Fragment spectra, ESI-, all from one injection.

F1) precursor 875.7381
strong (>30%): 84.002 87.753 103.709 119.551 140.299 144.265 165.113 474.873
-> Best ion formula, uncertain: C54H99O8-. Much of the strong signal is not assigned to this ion. It comes off at 17.3 min. CE 25.

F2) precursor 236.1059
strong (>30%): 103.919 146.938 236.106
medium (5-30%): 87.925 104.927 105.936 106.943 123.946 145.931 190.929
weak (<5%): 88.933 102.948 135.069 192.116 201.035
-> Likely inorganic or metal-containing ion. (p = 0.80) The spectrum may be mixed. It comes off at 17.2 min. CE 25.

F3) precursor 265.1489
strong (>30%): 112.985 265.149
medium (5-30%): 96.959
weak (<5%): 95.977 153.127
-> Best ion formula, uncertain: C12H25O4S-. It comes off at 17.2 min. CE 25.

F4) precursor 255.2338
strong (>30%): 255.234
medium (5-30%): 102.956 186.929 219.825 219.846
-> Ion formula C16H31O2-; adduct and structure open. Possibly formed in the source. It comes off at 17.2 min. CE 25.

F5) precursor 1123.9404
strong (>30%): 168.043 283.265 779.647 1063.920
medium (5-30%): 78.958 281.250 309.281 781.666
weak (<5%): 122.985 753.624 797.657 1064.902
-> Best ion formula, uncertain: C66H128N2O9P-. (p = 0.67). It comes off at 17.3 min. CE 25.
Structure candidates for C65H127N2O7P [M+HCOO]-, most likely first: 0.11 CCCCCCCCC=CCCCCCCCCCCCCCC(=O)NC(COP(=O)([O-])OCC[N+](C)(C)C)C(C=CCCCCCCCCCCCCC)OC(=O)CCCCCCCCCCCCCCCCC; 0.08 CCCCCCCCC=CCCCCCCCCCCCCCCCC(=O)NC(COP(=O)([O-])OCC[N+](C)(C)C)C(C=CCCCCCCCCCCC)OC(=O)CCCCCCCCCCCCCCCCC; 0.81 other
Annotated peaks: m/z 1063.920 C64H124N2O7P- (loss of C2H4O2); m/z 779.647 C46H88N2O5P-; m/z 309.281 C20H37O2-; m/z 283.265 C18H35O2-; m/z 281.250 C18H33O2-; m/z 168.043 C4H11NO4P-

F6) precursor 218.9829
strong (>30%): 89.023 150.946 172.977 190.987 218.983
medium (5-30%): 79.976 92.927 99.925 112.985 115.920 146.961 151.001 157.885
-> Likely inorganic or metal-containing ion. (p = 0.80). It comes off at 17.2 min. CE 25.

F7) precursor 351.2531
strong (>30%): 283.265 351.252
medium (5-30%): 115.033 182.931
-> Best ion formula, uncertain: C19H36NaO4-. This ion alone may not settle the call. (p = 0.85). It comes off at 17.4 min. CE 25.
Annotated peaks: m/z 351.252 C19H36NaO4- (precursor); m/z 283.265 C18H35O2- (loss of CHNaO2)

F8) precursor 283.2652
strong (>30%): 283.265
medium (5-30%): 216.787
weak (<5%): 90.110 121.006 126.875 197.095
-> Ion formula C18H35O2-; adduct and structure open. It comes off at 17.3 min. CE 25.

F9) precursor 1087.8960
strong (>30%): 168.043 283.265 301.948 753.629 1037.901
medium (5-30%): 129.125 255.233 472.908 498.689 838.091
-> Best ion formula, uncertain: C70H119O8-. Much of the strong signal is not assigned to this ion. It comes off at 17.4 min. CE 25.

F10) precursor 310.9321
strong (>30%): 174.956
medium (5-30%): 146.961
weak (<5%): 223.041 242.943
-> Likely inorganic or metal-containing ion. (p = 0.80). It comes off at 17.4 min. CE 25.

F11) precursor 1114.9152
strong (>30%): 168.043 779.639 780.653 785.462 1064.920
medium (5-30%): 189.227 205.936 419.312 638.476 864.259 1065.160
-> Best ion formula, uncertain: C72H121O8-. The selected precursor is its M+1 isotope peak. It comes off at 17.4 min. CE 25.

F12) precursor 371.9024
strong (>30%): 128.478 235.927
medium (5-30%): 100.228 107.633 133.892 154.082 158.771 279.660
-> Likely inorganic or metal-containing ion. This scan alone may not settle the call. (p = 0.78). It comes off at 17.4 min. CE 25.

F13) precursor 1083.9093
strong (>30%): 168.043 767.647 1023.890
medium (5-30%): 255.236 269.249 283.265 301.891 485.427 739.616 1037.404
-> Likely formula C62H123N2O7P ([M+HCOO]-, ion C63H124N2O9P-). (p = 0.73). It comes off at 17.2 min. CE 25.
Annotated peaks: m/z 1023.890 C61H120N2O7P- (loss of C2H4O2); m/z 767.647 C45H88N2O5P-; m/z 739.616 C43H84N2O5P-; m/z 283.265 C18H35O2-; m/z 269.249 C17H33O2-; m/z 168.043 C4H11NO4P-

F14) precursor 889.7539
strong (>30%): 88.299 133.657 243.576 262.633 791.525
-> Best ion formula, uncertain: C55H101O8-. This scan alone may not settle the call. Much of the strong signal is not assigned to this ion. It comes off at 17.4 min. CE 25.

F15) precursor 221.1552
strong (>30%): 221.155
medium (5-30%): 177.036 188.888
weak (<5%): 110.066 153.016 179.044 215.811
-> Ion formula C14H21O2-; adduct and structure open. Possibly formed in the source. It comes off at 17.2 min. CE 25.

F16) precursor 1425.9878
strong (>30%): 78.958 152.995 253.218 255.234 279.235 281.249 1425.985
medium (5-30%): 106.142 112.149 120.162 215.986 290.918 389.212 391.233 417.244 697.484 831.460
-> Best ion formula, uncertain: C79H143O17P2-. Class: Glycerophospholipids. (p = 0.69). It comes off at 17.3 min. CE 25.
Annotated peaks: m/z 1425.985 C79H143O17P2- (precursor); m/z 417.244 C28H33O3-; m/z 281.249 C18H33O2-; m/z 255.234 C16H31O2-; m/z 253.218 C16H29O2-; m/z 78.958 O3P-

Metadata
Organism: Homo sapiens
Instrument: ABI Sciex 6600 TripleTOF
Study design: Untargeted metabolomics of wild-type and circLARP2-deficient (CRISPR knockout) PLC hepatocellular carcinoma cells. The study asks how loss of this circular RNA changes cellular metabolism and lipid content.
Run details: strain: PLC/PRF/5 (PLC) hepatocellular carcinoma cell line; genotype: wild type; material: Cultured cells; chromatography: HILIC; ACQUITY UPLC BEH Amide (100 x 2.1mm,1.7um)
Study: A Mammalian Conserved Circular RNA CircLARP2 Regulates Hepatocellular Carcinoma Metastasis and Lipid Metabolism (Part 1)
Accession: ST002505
